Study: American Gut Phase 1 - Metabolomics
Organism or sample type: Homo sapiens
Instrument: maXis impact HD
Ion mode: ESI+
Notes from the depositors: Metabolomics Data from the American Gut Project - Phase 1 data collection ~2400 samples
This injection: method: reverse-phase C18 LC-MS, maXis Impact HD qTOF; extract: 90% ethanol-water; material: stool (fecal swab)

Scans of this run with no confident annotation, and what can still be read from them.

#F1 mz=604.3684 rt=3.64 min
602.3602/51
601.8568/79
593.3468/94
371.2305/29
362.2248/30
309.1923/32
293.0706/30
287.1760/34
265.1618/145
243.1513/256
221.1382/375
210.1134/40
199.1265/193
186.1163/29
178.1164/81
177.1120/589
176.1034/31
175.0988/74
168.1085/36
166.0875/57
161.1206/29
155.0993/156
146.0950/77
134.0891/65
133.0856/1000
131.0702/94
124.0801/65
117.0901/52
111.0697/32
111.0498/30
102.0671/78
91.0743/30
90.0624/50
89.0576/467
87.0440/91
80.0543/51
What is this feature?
Composition C30H54NO11+; not identified further. A better scan would help confirm this.
Annotated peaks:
221.1382 = C10H21O5+
177.1120 = C8H17O4+
146.0950 = C10H12N+
133.0856 = C6H13O3+
131.0702 = C6H11O3+
117.0901 = C6H13O2+
87.0440 = C4H7O2+

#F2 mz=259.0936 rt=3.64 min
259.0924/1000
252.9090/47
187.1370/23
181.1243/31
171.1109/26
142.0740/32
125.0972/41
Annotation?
Tentative composition C13H16NaO4+. This ion alone may not settle the call.

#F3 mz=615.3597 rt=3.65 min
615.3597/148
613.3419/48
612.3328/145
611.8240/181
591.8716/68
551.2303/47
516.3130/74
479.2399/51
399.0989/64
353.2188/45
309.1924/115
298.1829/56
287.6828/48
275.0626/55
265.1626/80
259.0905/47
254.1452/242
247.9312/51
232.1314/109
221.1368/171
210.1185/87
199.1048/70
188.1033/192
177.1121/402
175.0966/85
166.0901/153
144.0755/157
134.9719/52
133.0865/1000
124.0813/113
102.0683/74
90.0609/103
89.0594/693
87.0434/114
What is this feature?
Tentative composition C28H55O14+. This ion alone may not settle the call.
Annotated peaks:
615.3597 = C28H55O14+ (precursor)
265.1626 = C12H25O6+
221.1368 = C10H21O5+
177.1121 = C8H17O4+
175.0966 = C8H15O4+
133.0865 = C6H13O3+
89.0594 = C4H9O2+
87.0434 = C4H7O2+

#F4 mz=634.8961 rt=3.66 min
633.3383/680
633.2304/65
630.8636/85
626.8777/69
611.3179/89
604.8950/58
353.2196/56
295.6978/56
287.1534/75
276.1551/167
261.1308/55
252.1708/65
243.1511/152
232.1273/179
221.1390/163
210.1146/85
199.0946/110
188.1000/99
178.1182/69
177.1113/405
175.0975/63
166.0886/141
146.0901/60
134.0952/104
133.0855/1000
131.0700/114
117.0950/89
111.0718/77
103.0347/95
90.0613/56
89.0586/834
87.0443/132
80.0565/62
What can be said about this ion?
Low-mass fragments fit 134.0952 C9H12N+, 89.0586 C4H9O2+, 87.0443 C4H7O2+. Often a marker: 89.0586 (polyethylene glycol unit); isomers are possible.

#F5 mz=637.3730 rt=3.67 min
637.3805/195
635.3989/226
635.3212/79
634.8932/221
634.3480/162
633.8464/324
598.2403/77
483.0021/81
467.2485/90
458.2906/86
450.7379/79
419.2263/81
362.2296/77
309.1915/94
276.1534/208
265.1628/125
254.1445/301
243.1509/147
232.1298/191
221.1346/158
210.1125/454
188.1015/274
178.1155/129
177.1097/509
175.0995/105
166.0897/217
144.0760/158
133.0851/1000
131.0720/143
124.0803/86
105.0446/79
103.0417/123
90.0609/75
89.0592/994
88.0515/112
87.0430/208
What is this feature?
Low-mass fragments fit 144.0760 C5H10N3O2+, 105.0446 C6H5N2+, 89.0592 C4H9O2+, 87.0430 C4H7O2+. Often a marker: 89.0592 (polyethylene glycol unit); isomers are possible.

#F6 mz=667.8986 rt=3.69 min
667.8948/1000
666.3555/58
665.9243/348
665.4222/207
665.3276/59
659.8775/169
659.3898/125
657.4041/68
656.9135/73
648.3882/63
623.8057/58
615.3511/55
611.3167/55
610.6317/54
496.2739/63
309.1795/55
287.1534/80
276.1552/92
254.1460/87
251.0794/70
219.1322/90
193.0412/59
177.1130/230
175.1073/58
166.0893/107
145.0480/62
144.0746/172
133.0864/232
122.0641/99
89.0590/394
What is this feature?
Low-mass fragments fit 133.0864 C6H13O3+, 89.0590 C4H9O2+. Often a marker: 133.0864 (polyethylene glycol unit), 89.0590 (polyethylene glycol unit); isomers are possible.

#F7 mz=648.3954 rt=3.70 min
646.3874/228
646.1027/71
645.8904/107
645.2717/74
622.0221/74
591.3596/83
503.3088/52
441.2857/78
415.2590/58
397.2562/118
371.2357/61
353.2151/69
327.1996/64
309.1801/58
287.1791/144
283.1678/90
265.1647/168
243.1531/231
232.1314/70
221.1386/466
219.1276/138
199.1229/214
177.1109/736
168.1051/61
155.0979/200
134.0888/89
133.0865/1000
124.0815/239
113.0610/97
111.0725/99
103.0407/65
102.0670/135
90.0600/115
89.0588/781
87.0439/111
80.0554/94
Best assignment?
Tentative composition C32H58NO12+. A better scan would help confirm this.
Annotated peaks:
441.2857 = C24H41O7+
397.2562 = C22H37O6+
353.2151 = C16H33O8+
327.1996 = C14H31O8+
287.1791 = C22H23+
283.1678 = C19H23O2+
265.1647 = C12H25O6+
232.1314 = C14H18NO2+
221.1386 = C10H21O5+
177.1109 = C8H17O4+
133.0865 = C6H13O3+
89.0588 = C4H9O2+
87.0439 = C4H7O2+

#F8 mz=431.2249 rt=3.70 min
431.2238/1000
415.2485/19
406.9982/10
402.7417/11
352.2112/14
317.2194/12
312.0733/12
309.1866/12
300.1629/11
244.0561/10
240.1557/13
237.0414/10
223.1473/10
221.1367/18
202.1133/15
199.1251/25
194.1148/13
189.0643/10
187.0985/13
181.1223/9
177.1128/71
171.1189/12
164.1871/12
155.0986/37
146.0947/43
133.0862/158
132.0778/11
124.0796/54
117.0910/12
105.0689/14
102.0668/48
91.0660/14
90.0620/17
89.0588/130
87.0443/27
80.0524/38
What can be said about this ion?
Ion C19H36NaO9+, likely [M+Na]+ of C19H36O9; structure open. This ion alone may not settle the call.
Annotated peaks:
431.2238 = C19H36NaO9+ (precursor)
223.1473 = C17H19+
221.1367 = C10H21O5+
181.1223 = C11H17O2+
133.0862 = C6H13O3+
117.0910 = C6H13O2+
105.0689 = C8H9+
89.0588 = C4H9O2+
87.0443 = C4H7O2+

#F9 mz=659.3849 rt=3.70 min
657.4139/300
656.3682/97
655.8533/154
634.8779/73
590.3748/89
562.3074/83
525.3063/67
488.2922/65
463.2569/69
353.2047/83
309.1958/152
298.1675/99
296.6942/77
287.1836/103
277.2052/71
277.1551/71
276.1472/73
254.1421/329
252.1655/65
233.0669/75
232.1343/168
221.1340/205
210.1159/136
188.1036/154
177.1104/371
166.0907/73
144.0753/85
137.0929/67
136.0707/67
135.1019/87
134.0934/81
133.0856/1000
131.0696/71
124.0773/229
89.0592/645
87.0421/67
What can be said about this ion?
Tentative composition C32H51N8O7+. This spectrum alone may not be enough to confirm it.
Annotated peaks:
463.2569 = C28H35N2O4+
309.1958 = C20H25N2O+
287.1836 = C15H27O5+
277.1551 = C15H21N2O3+
276.1472 = C18H18N3+
254.1421 = C16H18N2O+•
252.1655 = C8H22N5O4+
233.0669 = C10H9N4O3+
221.1340 = C6H17N6O3+
136.0707 = C3H10N3O3+
135.1019 = C6H15O3+
131.0696 = C6H11O3+
Chance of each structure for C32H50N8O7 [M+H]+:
CC(C)CC(NC(=O)C(Cc1cnc[nH]1)NC(=O)C(N)C(C)C)C(=O)N1CCCC1C(=O)N1CCCC1C(=O)N1CCCC1C(=O)O, p=0.18
CCC(C)C(NC(=O)C(Cc1cnc[nH]1)NC(=O)C(N)C(C)C)C(=O)N1CCCC1C(=O)N1CCCC1C(=O)N1CCCC1C(=O)O (in silico), p=0.03
other, p=0.79

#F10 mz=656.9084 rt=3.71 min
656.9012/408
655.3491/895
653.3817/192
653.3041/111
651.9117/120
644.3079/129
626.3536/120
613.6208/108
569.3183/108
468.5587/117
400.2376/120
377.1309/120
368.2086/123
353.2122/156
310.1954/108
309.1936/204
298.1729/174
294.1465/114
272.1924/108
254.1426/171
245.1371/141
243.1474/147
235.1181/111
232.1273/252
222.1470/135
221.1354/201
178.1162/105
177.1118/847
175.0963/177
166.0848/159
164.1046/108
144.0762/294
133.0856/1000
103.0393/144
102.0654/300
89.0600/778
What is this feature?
Low-mass fragments fit 103.0393 C4H7O3+, 102.0654 C3H8N3O+, 89.0600 C4H9O2+. Often a marker: 89.0600 (polyethylene glycol unit); isomers are possible.

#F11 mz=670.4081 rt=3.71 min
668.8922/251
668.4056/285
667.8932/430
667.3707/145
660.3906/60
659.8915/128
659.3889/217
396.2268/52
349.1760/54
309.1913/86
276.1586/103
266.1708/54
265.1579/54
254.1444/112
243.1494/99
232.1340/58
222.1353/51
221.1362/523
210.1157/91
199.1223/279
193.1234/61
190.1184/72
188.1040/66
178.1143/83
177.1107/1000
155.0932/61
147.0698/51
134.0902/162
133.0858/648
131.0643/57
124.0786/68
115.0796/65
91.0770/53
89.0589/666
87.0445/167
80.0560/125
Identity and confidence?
Low-mass fragments fit 133.0858 C6H13O3+, 89.0589 C4H9O2+, 87.0445 C4H7O2+. Often a marker: 133.0858 (polyethylene glycol unit), 89.0589 (polyethylene glycol unit); isomers are possible.

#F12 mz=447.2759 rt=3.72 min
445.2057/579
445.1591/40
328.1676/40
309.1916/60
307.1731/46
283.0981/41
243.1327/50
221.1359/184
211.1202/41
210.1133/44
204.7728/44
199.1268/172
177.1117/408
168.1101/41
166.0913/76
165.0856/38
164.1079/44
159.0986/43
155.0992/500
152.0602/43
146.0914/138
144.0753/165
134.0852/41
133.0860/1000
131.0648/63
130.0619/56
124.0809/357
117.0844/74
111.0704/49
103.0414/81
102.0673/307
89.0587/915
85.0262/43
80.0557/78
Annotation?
Low-mass fragments fit 146.0914 C5H12N3O2+, 144.0753 C5H10N3O2+, 133.0860 C6H13O3+, 89.0587 C4H9O2+. Often a marker: 133.0860 (polyethylene glycol unit), 89.0587 (polyethylene glycol unit); isomers are possible.

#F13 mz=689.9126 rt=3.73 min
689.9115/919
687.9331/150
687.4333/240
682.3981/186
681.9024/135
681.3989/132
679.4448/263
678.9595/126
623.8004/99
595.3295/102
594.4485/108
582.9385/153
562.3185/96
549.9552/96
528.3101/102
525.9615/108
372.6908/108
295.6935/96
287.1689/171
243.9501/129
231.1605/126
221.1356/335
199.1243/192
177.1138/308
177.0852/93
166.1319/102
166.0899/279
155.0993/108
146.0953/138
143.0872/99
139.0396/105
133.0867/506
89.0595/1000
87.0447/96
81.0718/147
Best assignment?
Low-mass fragments fit 146.0953 C10H12N+, 89.0595 C4H9O2+, 87.0447 C4H7O2+. Often a marker: 89.0595 (polyethylene glycol unit); isomers are possible.

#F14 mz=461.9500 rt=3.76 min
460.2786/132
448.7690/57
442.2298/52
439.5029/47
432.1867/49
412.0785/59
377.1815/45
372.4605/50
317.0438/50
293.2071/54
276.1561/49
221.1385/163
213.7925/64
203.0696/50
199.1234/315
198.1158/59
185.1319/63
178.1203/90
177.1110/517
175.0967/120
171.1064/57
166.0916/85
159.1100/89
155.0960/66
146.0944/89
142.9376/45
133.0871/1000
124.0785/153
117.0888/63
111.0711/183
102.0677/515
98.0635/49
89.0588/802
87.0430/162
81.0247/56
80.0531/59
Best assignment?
Low-mass fragments fit 89.0588 C4H9O2+, 87.0430 C4H7O2+. Often a marker: 89.0588 (polyethylene glycol unit); isomers are possible.

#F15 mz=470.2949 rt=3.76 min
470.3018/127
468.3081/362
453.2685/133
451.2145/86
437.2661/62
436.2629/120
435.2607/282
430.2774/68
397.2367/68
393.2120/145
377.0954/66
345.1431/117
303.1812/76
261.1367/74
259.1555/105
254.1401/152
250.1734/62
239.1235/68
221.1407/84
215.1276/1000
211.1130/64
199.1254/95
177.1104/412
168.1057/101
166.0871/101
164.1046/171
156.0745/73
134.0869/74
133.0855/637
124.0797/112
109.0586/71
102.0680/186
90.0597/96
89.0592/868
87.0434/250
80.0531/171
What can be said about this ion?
Ion C21H44NO10+, likely [M+NH4]+ of C21H40O10; structure open.
Annotated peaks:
453.2685 = C21H41O10+ loss of NH3
393.2120 = C18H33O9+ loss of C3H11NO
215.1276 = C11H19O4+
133.0855 = C6H13O3+
89.0592 = C4H9O2+
87.0434 = C4H7O2+
Chance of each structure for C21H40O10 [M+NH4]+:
O=C(O)CCCCCCCC(=O)OCCOCCOCCOCCOCCOCCO (in silico), p=0.13
other, p=0.87

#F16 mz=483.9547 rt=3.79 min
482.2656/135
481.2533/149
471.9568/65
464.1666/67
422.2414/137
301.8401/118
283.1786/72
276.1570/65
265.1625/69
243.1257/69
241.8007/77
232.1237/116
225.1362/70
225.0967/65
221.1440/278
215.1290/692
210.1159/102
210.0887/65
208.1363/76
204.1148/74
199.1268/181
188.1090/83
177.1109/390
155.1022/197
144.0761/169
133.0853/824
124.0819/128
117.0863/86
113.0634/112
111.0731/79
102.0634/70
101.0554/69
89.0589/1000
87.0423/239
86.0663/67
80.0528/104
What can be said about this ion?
Low-mass fragments fit 144.0761 C5H10N3O2+, 89.0589 C4H9O2+. Often a marker: 89.0589 (polyethylene glycol unit); isomers are possible.
